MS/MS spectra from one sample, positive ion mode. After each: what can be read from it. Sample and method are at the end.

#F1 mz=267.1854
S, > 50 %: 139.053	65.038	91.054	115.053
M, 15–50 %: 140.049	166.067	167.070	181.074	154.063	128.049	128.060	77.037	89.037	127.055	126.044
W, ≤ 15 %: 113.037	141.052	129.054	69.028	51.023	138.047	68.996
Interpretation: Ion C18H23N2+, likely [M+H]+ of C18H22N2; structure open. A better scan would help confirm this. Elutes at 1.7 min.
Peak formulas, by exact mass: 181.074 C12H9N2+ (loss of C6H14); 154.063 C11H8N+; 140.049 C10H6N+; 139.053 C11H7+; 128.049 C9H6N+; 127.055 C10H7+; 115.053 C9H7+; 113.037 C9H5+; 91.054 C7H7+; 89.037 C7H5+; 77.037 C6H5+; 65.038 C5H5+; 51.023 C4H3+

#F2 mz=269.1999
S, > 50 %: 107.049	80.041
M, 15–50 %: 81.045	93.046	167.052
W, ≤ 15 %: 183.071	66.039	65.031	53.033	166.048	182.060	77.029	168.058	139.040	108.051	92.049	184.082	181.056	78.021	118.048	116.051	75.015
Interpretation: The ion is C18H25N2+. A better scan would help confirm this. Much of the strong signal is not assigned to this ion. Elutes at 1.8 min.

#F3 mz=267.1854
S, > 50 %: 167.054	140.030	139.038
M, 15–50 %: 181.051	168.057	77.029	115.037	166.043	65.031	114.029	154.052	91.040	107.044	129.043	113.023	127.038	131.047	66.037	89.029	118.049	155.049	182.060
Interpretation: Tentative composition C18H23N2+. A better scan would help confirm this. Much of the strong signal is not assigned to this ion. Elutes at 1.8 min.

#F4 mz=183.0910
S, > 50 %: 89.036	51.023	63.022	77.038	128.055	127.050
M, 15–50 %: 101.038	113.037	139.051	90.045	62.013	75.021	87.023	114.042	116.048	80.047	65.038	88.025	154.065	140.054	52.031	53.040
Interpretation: Ion C12H11N2+, likely [M+H]+ of C12H10N2; structure open. Elutes at 1.7 min.
Ranked candidates for C12H10N2 [M+H]+: 5,10-dihydrophenazine, c1ccc2c(c1)Nc1ccccc1N2 0.07; 9H-carbazol-3-amine, Nc1ccc2[nH]c3ccccc3c2c1 0.05; not listed 0.88
Peak formulas, by exact mass: 154.065 C11H8N+ (loss of CH3N); 116.048 C8H6N+ (loss of C4H5N); 113.037 C9H5+ (loss of C3H6N2); 101.038 C8H5+ (loss of C4H6N2); 77.038 C6H5+; 65.038 C5H5+; 63.022 C5H3+; 53.040 C4H5+; 51.023 C4H3+

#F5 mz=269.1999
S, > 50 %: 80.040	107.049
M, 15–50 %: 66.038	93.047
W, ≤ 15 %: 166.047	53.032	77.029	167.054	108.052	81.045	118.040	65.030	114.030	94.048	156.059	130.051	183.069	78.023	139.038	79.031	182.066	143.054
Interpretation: The ion is C18H25N2+. A better scan would help confirm this. Much of the strong signal is not assigned to this ion. Elutes at 1.8 min.

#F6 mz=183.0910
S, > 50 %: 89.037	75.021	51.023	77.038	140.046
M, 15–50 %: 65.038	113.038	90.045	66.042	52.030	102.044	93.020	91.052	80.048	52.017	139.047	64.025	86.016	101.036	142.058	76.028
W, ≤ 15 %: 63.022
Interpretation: Ion C12H11N2+, likely [M+H]+ of C12H10N2; structure open. A better scan would help confirm this. Elutes at 1.7 min.
Ranked candidates for C12H10N2 [M+H]+: 5,10-dihydrophenazine, c1ccc2c(c1)Nc1ccccc1N2 0.07; 9H-carbazol-3-amine, Nc1ccc2[nH]c3ccccc3c2c1 0.05; not listed 0.88
Peak formulas, by exact mass: 113.038 C9H5+ (loss of C3H6N2); 89.037 C7H5+ (loss of C5H6N2); 80.048 C5H6N+; 77.038 C6H5+; 65.038 C5H5+; 63.022 C5H3+; 52.017 C3H2N+; 51.023 C4H3+

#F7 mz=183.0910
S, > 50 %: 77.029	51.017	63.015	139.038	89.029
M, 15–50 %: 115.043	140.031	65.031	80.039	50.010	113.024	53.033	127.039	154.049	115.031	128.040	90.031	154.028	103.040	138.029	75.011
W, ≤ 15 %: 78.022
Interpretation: The ion is C12H11N2+. A better scan would help confirm this. Much of the strong signal is not assigned to this ion. Elutes at 1.7 min.

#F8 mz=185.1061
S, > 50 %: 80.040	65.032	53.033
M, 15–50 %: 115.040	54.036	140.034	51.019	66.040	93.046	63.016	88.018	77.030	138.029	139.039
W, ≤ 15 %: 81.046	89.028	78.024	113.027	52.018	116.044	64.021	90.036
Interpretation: The ion is C12H13N2+. A better scan would help confirm this. Much of the strong signal is not assigned to this ion. Elutes at 1.8 min.

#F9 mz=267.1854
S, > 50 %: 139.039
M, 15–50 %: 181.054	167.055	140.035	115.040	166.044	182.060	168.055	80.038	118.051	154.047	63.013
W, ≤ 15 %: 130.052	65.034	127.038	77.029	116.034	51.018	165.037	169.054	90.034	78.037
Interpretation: Tentative composition C18H23N2+. A better scan would help confirm this. Much of the strong signal is not assigned to this ion. Elutes at 1.7 min.

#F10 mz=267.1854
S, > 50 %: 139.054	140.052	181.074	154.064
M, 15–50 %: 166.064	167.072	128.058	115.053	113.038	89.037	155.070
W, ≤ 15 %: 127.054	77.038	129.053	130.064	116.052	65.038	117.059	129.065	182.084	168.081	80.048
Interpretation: Likely calcium adduct ion: CaC14H29NO+. Elutes at 1.7 min.

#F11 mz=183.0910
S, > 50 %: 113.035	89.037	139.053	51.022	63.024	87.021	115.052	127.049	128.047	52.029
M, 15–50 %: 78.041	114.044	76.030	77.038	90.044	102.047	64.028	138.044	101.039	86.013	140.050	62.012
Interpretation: Ion C12H11N2+, likely [M+H]+ of C12H10N2; structure open. Elutes at 1.7 min.
Ranked candidates for C12H10N2 [M+H]+: 5,10-dihydrophenazine, c1ccc2c(c1)Nc1ccccc1N2 0.07; 9H-carbazol-3-amine, Nc1ccc2[nH]c3ccccc3c2c1 0.05; not listed 0.88
Peak formulas, by exact mass: 140.050 C10H6N+ (loss of C2H5N); 139.053 C11H7+ (loss of CH4N2); 101.039 C8H5+ (loss of C4H6N2); 89.037 C7H5+ (loss of C5H6N2); 77.038 C6H5+; 63.024 C5H3+; 51.022 C4H3+

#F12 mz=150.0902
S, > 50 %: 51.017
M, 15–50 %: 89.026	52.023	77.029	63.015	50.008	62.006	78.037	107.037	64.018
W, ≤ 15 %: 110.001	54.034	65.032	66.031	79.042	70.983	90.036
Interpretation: Tentative composition C9H12NO+. A better scan would help confirm this. Much of the strong signal is not assigned to this ion. Elutes at 1.6 min.

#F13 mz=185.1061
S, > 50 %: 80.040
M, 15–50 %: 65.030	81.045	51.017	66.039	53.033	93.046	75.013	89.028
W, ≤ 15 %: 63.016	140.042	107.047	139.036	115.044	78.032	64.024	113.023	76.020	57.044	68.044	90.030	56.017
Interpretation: The ion is C12H13N2+. A better scan would help confirm this. Much of the strong signal is not assigned to this ion. Elutes at 1.8 min.

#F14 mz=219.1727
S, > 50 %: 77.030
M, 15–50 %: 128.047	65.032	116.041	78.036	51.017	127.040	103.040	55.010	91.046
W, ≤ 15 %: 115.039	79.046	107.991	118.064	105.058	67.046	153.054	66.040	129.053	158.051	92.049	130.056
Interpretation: Tentative composition C15H23O+. A better scan would help confirm this. Much of the strong signal is not assigned to this ion. Elutes at 1.8 min.

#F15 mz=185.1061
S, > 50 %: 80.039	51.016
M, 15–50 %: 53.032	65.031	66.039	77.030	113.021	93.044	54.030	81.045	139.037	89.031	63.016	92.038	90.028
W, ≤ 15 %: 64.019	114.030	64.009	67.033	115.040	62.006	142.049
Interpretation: The ion is C12H13N2+. A better scan would help confirm this. Much of the strong signal is not assigned to this ion. Elutes at 1.8 min.

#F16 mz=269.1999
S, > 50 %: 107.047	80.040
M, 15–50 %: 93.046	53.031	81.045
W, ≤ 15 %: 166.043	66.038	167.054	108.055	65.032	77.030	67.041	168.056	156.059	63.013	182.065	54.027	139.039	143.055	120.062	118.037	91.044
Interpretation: The ion is C18H25N2+. A better scan would help confirm this. Much of the strong signal is not assigned to this ion. Elutes at 1.8 min.

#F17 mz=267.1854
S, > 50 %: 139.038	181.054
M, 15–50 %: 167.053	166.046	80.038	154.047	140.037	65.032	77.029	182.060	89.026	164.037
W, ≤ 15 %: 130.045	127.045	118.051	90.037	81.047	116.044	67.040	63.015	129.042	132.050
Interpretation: Tentative composition C18H23N2+. A better scan would help confirm this. Much of the strong signal is not assigned to this ion. Elutes at 1.7 min.

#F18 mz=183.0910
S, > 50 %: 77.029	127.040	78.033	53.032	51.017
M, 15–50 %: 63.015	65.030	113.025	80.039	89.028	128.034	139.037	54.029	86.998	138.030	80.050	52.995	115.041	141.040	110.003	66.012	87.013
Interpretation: The ion is C12H11N2+. A better scan would help confirm this. Much of the strong signal is not assigned to this ion. Elutes at 1.7 min.

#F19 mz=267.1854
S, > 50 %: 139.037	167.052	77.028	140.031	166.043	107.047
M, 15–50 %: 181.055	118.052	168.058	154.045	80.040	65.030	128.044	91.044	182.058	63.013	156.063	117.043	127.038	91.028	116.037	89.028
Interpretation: Tentative composition C18H23N2+. A better scan would help confirm this. Much of the strong signal is not assigned to this ion. Elutes at 1.8 min.

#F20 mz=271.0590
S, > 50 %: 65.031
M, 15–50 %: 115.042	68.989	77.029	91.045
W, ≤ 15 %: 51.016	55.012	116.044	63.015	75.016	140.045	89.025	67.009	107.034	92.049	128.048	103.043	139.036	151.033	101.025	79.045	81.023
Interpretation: The ion is C15H11O5+. A better scan would help confirm this. Much of the strong signal is not assigned to this ion. Elutes at 1.6 min.

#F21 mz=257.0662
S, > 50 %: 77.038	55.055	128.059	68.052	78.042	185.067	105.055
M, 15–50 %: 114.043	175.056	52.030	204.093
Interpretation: Tentative composition C15H10N2NaO+. Another ion of the same compound would help confirm this. Elutes at 1.7 min.

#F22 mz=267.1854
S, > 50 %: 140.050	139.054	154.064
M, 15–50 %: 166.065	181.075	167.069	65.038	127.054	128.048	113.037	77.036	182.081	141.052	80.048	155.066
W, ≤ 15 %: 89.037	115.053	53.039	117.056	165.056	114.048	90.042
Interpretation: Likely calcium adduct ion: CaC14H29NO+. Elutes at 1.7 min.

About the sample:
Organism or sample type: Antarctic bacteria
Mass spectrometer: Agilent QTOF
Run details: medium: ISP2
Project: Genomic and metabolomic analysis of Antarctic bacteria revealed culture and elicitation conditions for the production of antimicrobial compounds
Keywords: Metabolome, Antarctic, Bacteria
Repository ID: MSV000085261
